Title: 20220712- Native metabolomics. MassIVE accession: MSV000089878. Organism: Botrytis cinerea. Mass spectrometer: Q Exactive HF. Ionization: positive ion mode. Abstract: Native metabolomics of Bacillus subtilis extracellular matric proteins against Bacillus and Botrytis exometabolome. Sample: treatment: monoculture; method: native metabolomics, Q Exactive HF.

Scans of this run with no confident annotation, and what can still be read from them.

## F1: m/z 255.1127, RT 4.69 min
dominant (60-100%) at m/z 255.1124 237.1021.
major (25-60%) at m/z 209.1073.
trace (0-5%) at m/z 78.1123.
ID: C15H15N2O2+; most likely C15H14N2O2 as [M+H]+. No structure assigned.
Chance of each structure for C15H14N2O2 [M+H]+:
  1,2,3-trimethylpyrido[1,2-a]benzimidazole-4-carboxylic acid, Cc1c(C)c(C)n2c(nc3ccccc32)c1C(=O)O: 8%
  O=C1c2ccccc2CCC1C(O)c1cccnn1: 3%
  other: 89%
Peaks:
  255.1124 = precursor
  237.1021 = C15H13N2O+
  209.1073 = C14H13N2+

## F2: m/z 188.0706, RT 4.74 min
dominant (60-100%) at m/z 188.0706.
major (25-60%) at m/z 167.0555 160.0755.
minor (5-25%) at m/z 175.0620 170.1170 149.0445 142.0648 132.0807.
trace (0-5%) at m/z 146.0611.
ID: Composition C11H10NO2+; not identified further.
Peaks:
  188.0706 = precursor
  175.0620 = C10H9NO2+•
  160.0755 = C10H10NO+
  146.0611 = C9H8NO+
  142.0648 = C10H8N+
  132.0807 = C9H10N+

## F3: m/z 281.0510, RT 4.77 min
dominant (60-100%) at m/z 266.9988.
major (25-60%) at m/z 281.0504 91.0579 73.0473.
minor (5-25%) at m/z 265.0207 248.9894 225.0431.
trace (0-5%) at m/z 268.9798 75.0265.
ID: Likely siloxane background ion.

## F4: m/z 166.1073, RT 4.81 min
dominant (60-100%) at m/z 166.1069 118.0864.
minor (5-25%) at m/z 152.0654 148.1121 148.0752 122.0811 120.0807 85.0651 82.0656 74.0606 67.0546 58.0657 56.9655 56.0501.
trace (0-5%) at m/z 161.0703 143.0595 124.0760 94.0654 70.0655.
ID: [M+H]+ of C6H15NO4; best candidate, uncertain: 2-hydroxy-N,N-bis(2-hydroxyethyl)ethanamine oxide, [O-][N+](CCO)(CCO)CCO.
Chance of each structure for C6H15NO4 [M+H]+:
  2-hydroxy-N,N-bis(2-hydroxyethyl)ethanamine oxide, [O-][N+](CCO)(CCO)CCO: 64%
  other: 36%
Peaks:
  166.1069 = precursor
  122.0811 = C4H12NO3+
  118.0864 = C5H12NO2+
  85.0651 = C5H9O+
  82.0656 = C5H8N+
  74.0606 = C3H8NO+
  67.0546 = C5H7+
  58.0657 = C3H8N+
  56.0501 = C3H6N+

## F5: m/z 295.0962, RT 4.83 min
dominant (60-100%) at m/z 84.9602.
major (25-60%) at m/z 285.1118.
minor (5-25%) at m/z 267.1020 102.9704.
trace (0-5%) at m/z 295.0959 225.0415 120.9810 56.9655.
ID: Probably not a sample metabolite as such: calcium adduct ion, CaC12H19N2O4+.

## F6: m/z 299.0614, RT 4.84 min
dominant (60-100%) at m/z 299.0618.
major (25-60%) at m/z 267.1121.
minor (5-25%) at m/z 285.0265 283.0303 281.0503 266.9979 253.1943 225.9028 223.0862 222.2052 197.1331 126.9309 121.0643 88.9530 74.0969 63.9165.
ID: Precursor loses H2O to 281.0503. Fragments with one fitting formula: 74.0969 C4H12N+.

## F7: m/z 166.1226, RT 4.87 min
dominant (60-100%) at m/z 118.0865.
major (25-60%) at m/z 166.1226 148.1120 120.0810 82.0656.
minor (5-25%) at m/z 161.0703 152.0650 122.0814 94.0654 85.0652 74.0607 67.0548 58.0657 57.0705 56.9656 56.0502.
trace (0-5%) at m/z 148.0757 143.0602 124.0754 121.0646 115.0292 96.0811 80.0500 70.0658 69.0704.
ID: Composition C10H16NO+; not identified further.
Peaks:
  166.1226 = precursor
  148.1120 = C10H14N+
  120.0810 = C8H10N+
  96.0811 = C6H10N+
  94.0654 = C6H8N+
  85.0652 = C5H9O+
  82.0656 = C5H8N+
  74.0607 = C3H8NO+
  67.0548 = C5H7+
  58.0657 = C3H8N+
  57.0705 = C4H9+
  56.0502 = C3H6N+

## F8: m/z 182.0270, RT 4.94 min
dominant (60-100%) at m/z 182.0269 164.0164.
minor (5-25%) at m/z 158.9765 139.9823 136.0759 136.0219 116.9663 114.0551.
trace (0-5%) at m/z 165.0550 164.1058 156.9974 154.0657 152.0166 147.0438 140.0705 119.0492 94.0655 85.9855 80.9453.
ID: C8H8NO2S+; most likely C8H7NO2S as [M+H]+. No structure assigned.
Chance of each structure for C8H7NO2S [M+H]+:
  OCc1ccc(-c2nccs2)o1 (in silico): 21%
  other: 79%
Peaks:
  182.0269 = precursor
  164.0164 = C8H6NOS+
  152.0166 = C7H6NOS+
  136.0219 = C7H6NS+

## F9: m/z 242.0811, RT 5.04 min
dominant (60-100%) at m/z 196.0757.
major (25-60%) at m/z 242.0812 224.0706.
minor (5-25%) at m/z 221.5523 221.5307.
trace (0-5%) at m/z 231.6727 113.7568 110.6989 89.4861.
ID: C14H12NO3+; most likely C14H11NO3 as [M+H]+. No structure assigned.
Chance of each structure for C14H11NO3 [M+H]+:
  2-(2-formylanilino)benzoic acid, O=Cc1ccccc1Nc1ccccc1C(=O)O: 48%
  2-(10H-phenoxazin-1-yl)acetic acid, O=C(O)Cc1cccc2c1Nc1ccccc1O2: 3%
  other: 49%
Peaks:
  242.0812 = precursor
  224.0706 = C14H10NO2+
  196.0757 = C13H10NO+

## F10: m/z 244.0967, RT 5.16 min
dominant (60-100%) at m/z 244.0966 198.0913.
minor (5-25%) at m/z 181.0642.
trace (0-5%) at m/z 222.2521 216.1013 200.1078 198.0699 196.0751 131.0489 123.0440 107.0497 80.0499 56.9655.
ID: C14H14NO3+; most likely C14H13NO3 as [M+H]+. No structure assigned.
Peaks:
  244.0966 = precursor
  198.0913 = C13H12NO+
  196.0751 = C13H10NO+
  181.0642 = C13H9O+
  80.0499 = C5H6N+

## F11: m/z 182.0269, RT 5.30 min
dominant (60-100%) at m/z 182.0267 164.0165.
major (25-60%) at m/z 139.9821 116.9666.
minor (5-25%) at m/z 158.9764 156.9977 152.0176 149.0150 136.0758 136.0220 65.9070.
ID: Best ion formula, uncertain: C8H8NO2S+. This spectrum alone may not be enough to confirm it.

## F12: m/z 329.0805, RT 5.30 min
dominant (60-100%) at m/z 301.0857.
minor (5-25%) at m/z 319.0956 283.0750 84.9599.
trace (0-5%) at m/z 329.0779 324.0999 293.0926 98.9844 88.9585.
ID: Best ion formula, uncertain: C21H13O4+.
Peaks:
  329.0779 = precursor
  301.0857 = C20H13O3+
  283.0750 = C20H11O2+

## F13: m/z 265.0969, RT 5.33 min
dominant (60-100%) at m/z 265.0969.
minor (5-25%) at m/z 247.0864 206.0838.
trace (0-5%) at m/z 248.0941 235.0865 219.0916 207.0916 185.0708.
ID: [M+H]+ of C16H12N2O2, probably Perlolyrine, OCc1ccc(-c2nccc3c2[nH]c2ccccc23)o1.
Chance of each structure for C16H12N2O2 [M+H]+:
  Perlolyrine, OCc1ccc(-c2nccc3c2[nH]c2ccccc23)o1: 73%
  other: 27%
Peaks:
  265.0969 = precursor
  247.0864 = C16H11N2O+
  235.0865 = C15H11N2O+
  219.0916 = C15H11N2+
  207.0916 = C14H11N2+
  206.0838 = C14H10N2+•
  185.0708 = C11H9N2O+

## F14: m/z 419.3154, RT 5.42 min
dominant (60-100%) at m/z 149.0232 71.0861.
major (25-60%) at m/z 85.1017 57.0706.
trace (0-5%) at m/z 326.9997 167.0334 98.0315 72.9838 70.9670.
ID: Fragments with one fitting formula: 149.0232 C8H5O3+, 85.1017 C6H13+. Commonly read as 149.0232 (phthalate), though other structures fit.

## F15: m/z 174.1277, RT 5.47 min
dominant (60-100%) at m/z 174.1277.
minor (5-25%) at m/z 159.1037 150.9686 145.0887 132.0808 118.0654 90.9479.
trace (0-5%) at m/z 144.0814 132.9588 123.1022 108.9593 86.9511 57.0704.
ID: [M+H]+ of C12H15N; best candidate, uncertain: 2,2,4-Trimethyl-1,2-dihydroquinoline, CC1=CC(C)(C)Nc2ccccc21.
Chance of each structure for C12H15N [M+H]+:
  2,2,4-Trimethyl-1,2-dihydroquinoline, CC1=CC(C)(C)Nc2ccccc21: 66%
  other: 34%
Peaks:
  174.1277 = precursor
  159.1037 = C11H13N+•
  145.0887 = C10H11N+•
  144.0814 = C10H10N+
  132.0808 = C9H10N+
  118.0654 = C8H8N+
  57.0704 = C4H9+

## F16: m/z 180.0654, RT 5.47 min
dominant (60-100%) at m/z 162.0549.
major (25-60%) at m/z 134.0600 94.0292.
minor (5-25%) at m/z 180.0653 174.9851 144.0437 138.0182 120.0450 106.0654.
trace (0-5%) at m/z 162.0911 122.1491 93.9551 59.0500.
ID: C9H10NO3+; most likely C9H9NO3 as [M+H]+. No structure assigned.
Chance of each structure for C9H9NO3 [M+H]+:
  O=C(OCC#CCO)c1ccc[nH]1 (in silico): 20%
  5-(cyclopropanecarbonyl)-1H-pyrrole-2-carboxylic acid, O=C(O)c1ccc(C(=O)C2CC2)[nH]1: 3%
  other: 77%
Peaks:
  180.0653 = precursor
  162.0549 = C9H8NO2+
  144.0437 = C9H6NO+
  138.0182 = C6H4NO3+
  134.0600 = C8H8NO+
  120.0450 = C7H6NO+
  106.0654 = C7H8N+
  94.0292 = C5H4NO+
